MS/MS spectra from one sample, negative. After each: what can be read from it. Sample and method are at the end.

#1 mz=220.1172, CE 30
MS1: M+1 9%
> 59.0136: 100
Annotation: Likely formula C9H19NO5 ([M-H]-, ion C9H18NO5-). A better scan would help confirm this. (p = 0.79). Retention 344 s.
Fragment ions: 59.0136 = C2H3O2-

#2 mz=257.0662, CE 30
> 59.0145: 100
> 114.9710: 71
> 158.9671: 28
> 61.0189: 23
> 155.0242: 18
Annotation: Best ion formula, uncertain: C11H13O7-. Much of the strong signal is not assigned to this ion. The spectrum may be mixed. Retention 337 s.

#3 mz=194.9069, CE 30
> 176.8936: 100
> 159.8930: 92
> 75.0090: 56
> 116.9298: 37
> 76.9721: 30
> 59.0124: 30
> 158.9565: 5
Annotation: Likely inorganic or metal-containing ion. (p = 0.80) The spectrum may be mixed. Retention 341 s.

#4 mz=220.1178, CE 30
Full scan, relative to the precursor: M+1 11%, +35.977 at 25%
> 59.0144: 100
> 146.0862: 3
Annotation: Likely formula C9H19NO5 ([M-H]-, ion C9H18NO5-). (p = 0.88). Retention 343 s.
Fragment ions: 59.0144 = C2H3O2-

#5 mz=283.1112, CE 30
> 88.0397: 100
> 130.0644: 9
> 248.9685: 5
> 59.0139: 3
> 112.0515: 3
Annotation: Fragments with one fitting formula: 88.0397 C3H6NO2-. Ranked ion formulas (unconfirmed): C13H19N2O3S- 0.42. Retention 337 s.

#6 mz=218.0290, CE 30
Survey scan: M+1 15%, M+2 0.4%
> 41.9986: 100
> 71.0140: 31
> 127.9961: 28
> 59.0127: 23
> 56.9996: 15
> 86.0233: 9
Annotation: Losses from the precursor: C6H8O6 to 41.9986. Ranked ion formulas (unconfirmed): C7H8NO7- 0.88. The first would be C7H9NO7 as [M-H]-. Under C7H8NO7-: main product ions: 86.0233 C3H4NO2-, 71.0140 C3H3O2-, 59.0127 C2H3O2-, 56.9996 C2HO2-, 41.9986 CNO-. Retention 347 s.

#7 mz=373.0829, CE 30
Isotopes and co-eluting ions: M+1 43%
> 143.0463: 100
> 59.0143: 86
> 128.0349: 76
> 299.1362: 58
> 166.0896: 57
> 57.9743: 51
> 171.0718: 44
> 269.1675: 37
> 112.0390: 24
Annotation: Fragments with one fitting formula: 59.0143 C2H3O2-. Retention 337 s.

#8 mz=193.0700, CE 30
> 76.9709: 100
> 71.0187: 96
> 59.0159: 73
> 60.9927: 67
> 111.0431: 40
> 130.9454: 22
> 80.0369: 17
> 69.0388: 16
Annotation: Composition C7H13O6-; not identified further. A better scan would help confirm this. Much of the strong signal is not assigned to this ion. Retention 345 s.

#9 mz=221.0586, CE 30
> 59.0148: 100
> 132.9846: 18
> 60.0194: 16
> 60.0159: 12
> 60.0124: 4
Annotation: Best ion formula, uncertain: C7H13N2O4S-. A better scan would help confirm this. (p = 0.87) The spectrum may be mixed. Retention 345 s.
Fragment ions: 59.0148 = C2H3O2-

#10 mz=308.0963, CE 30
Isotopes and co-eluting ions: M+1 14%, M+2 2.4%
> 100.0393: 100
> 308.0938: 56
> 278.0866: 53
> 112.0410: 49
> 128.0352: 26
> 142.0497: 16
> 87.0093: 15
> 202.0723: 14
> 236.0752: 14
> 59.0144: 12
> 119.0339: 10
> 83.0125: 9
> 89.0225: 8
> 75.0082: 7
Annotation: Losses from the precursor: CH2O to 278.0866, C6H12O6 to 128.0352. Ranked ion formulas (unconfirmed): C11H18NO9- 0.65. The first would be C11H19NO9 as [M-H]-. Under C11H18NO9-: fragment formulas: 278.0866 C10H16NO8-, 236.0752 C8H14NO7-, 202.0723 C8H12NO5-, 142.0497 C6H8NO3-, 128.0352 C5H6NO3-, 119.0339 C4H7O4-, 112.0410 C5H6NO2-, 100.0393 C4H6NO2-, 89.0225 C3H5O3-, 87.0093 C3H3O3-, 83.0125 C4H3O2-, 75.0082 C2H3O3-, 59.0144 C2H3O2-. Retention 343 s.

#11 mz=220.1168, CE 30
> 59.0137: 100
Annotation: Likely formula C9H19NO5 ([M-H]-, ion C9H18NO5-). A better scan would help confirm this. (p = 0.79). Retention 347 s.
Fragment ions: 59.0137 = C2H3O2-

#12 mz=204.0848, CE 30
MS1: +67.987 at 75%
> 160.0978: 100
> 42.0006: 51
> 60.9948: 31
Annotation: Likely formula C8H15NO5 ([M-H]-, ion C8H14NO5-). A better scan would help confirm this. (p = 0.74). Retention 337 s.
Fragment ions: 60.9948 = CHO3-; 160.0978 = C7H14NO3- loss of CO2

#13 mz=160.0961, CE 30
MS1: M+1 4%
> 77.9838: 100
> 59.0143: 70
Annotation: Composition C7H14NO3-; not identified further. A better scan would help confirm this. Much of the strong signal is not assigned to this ion. Retention 345 s.

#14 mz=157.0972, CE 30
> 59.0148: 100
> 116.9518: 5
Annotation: Likely formula C7H14N2O2 ([M-H]-, ion C7H13N2O2-). A better scan would help confirm this. (p = 0.86) The spectrum may be mixed. Retention 341 s.
Fragment ions: 59.0148 = C2H3O2- loss of C5H10N2

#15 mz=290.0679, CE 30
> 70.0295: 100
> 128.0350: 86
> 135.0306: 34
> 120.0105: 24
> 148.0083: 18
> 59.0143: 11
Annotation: Fragments with one fitting formula: 70.0295 C3H4NO-, 59.0143 C2H3O2-. Ranked ion formulas (unconfirmed): C11H16NO6S- 0.47. Retention 339 s.

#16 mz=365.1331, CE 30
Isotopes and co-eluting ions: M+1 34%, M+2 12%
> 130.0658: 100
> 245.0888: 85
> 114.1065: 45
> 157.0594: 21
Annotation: Tentatively Tryptophan 2-C-mannoside, NC(Cc1c(C2OC(CO)C(O)C(O)C2O)[nH]c2ccccc12)C(=O)O (C17H22N2O7, [M-H]-). A better scan would help confirm this. (p = 0.61). Retention 345 s.
Structure candidates for C17H22N2O7 [M-H]-, most likely first: Tryptophan 2-C-mannoside, NC(Cc1c(C2OC(CO)C(O)C(O)C2O)[nH]c2ccccc12)C(=O)O 61%; O=C(O)C1Cc2c([nH]c3ccccc23)C(C(O)C(O)C(O)C(O)CO)N1 4%; NC(Cc1c[nH]c2ccccc12)C(=O)C(O)C(=O)C(O)C(O)C(O)CO 3%; something else 32%
Fragment ions: 130.0658 = C9H8N-

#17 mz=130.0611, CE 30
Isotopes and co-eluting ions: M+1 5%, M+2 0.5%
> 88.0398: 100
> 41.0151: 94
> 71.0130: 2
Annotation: Composition C4H8N3O2-; not identified further. A better scan would help confirm this. (p = 0.96). Retention 337 s.
Fragment ions: 88.0398 = C3H6NO2- loss of CH2N2

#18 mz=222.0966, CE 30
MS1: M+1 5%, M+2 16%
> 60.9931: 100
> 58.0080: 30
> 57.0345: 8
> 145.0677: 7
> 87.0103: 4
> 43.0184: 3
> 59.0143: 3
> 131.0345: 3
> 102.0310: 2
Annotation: Best ion formula, uncertain: C8H16NO6-. (p = 0.50). Retention 344 s.
Fragment ions: 57.0345 = C3H5O-; 60.9931 = CHO3-

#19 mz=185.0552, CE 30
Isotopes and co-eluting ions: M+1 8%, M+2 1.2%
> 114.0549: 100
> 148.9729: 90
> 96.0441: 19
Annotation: Best ion formula, uncertain: C7H9N2O4-. (p = 0.52). Retention 348 s.
Structure candidates for C7H10N2O4 [M-H]-, most likely first: CC(N)(C#N)CC(C(=O)O)C(=O)O (in silico) 11%; something else 89%
Fragment ions: 96.0441 = C5H6NO- loss of C2H3NO3; 114.0549 = C5H8NO2- loss of C2HNO2

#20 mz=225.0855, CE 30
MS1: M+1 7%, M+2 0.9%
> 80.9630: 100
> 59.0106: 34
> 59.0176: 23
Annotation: Composition C10H13N2O4-; not identified further. A better scan would help confirm this. Much of the strong signal is not assigned to this ion. Retention 349 s.

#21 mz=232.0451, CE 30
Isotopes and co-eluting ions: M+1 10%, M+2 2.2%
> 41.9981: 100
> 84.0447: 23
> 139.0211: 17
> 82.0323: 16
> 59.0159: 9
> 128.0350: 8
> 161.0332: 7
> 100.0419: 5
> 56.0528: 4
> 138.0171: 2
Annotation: Best ion formula, uncertain: C6H9F3NO5-. Another ion of the same compound would help confirm this. (p = 0.65). Retention 340 s.
Fragment ions: 41.9981 = CNO-; 82.0323 = CH5FNO2-; 84.0447 = C4H6NO-; 100.0419 = C4H6NO2-; 139.0211 = C4H5F2O3- loss of C2H4FNO2

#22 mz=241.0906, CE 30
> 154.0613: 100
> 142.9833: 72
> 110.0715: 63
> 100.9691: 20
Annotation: [M-H]- of C9H14N4O4; a weak lead is Ser-His, NC(CO)C(=O)NC(Cc1cnc[nH]1)C(=O)O or something close to it. A better scan would help confirm this. (p = 0.51). Retention 344 s.
Structure candidates, most likely first: Ser-His, NC(CO)C(=O)NC(Cc1cnc[nH]1)C(=O)O as [M-H]- 24%; 2-acetamido-3-(1H-imidazol-5-yl)propanamide, CC(=O)NC(Cc1cnc[nH]1)C(N)=O as [M+HCOO]- 7%; Nt-Histidinylalanine, NC(Cc1cn(CC(N)C(=O)O)cn1)C(=O)O as [M-H]- 5%; something else 64%
Fragment ions: 110.0715 = C5H8N3-; 154.0613 = C6H8N3O2- loss of C3H5NO2

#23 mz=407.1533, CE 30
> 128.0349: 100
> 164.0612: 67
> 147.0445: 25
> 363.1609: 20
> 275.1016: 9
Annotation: [M-H]- of C18H24N4O7; a weak lead is Asn-Glu-Phe, NC(=O)CC(N)C(=O)NC(CCC(=O)O)C(=O)NC(Cc1ccccc1)C(=O)O or something close to it. A better scan would help confirm this. (p = 0.51). Retention 347 s.
Structure candidates for C18H24N4O7 [M-H]-, most likely first: Asn-Glu-Phe, NC(=O)CC(N)C(=O)NC(CCC(=O)O)C(=O)NC(Cc1ccccc1)C(=O)O 34%; something else 66%
Fragment ions: 128.0349 = C5H6NO3-; 147.0445 = C9H7O2-

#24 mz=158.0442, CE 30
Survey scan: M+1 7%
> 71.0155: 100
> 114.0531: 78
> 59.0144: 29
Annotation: Best ion formula, uncertain: C6H8NO4-. (p = 0.57). Retention 349 s.
Fragment ions: 59.0144 = C2H3O2- loss of C4H5NO2; 71.0155 = C3H3O2- loss of C3H5NO2

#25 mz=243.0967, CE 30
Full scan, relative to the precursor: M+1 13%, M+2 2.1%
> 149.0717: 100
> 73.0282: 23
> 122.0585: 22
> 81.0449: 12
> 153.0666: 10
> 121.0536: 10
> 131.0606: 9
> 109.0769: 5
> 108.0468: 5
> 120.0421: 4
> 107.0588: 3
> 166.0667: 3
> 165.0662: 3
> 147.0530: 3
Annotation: Best ion formula, uncertain: C10H15N2O5-. (p = 0.53). Retention 347 s.
Fragment ions: 73.0282 = C3H5O2-; 81.0449 = C4H5N2-; 108.0468 = C6H6NO-; 109.0769 = C6H9N2-; 131.0606 = C8H7N2-; 149.0717 = C8H9N2O- loss of C2H6O4; 153.0666 = C7H9N2O2- loss of C3H6O3

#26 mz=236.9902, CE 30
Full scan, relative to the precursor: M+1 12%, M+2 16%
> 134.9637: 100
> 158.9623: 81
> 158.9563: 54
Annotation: Likely inorganic or metal-containing ion. A better scan would help confirm this. (p = 0.78). Retention 338 s.

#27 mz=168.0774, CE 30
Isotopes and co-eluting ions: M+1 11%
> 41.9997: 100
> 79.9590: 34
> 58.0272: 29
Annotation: Best ion formula, uncertain: C7H10N3O2-. (p = 0.51). Retention 346 s.
Fragment ions: 41.9997 = CNO-

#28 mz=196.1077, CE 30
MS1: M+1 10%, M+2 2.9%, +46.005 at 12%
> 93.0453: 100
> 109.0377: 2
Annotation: Likely formula C9H15N3O2 ([M-H]-, ion C9H14N3O2-). (p = 0.87). Retention 346 s.
Structure candidates for C9H15N3O2 [M-H]-, most likely first: Hercynine, C[N+](C)(C)C(Cc1cnc[nH]1)C(=O)[O-] 45%; 3-(1H-imidazol-5-yl)-2-(propylamino)propanoic acid, CCCNC(Cc1cnc[nH]1)C(=O)O 3%; something else 52%
Fragment ions: 93.0453 = C5H5N2-

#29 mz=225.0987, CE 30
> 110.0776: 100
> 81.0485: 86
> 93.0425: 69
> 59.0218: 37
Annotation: Composition C9H13N4O3-; not identified further. Much of the strong signal is not assigned to this ion. Retention 345 s.

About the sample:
Mass spectrometer: ABI Sciex 6600 TripleTOF
Method: HILIC, negative mode
Run type: pooled QC
This injection: chromatography: HILIC; ACQUITY UPLC BEH Amide (100 x 2.1mm,1.7um); sample source: holobiont; material: Holobiont
Title: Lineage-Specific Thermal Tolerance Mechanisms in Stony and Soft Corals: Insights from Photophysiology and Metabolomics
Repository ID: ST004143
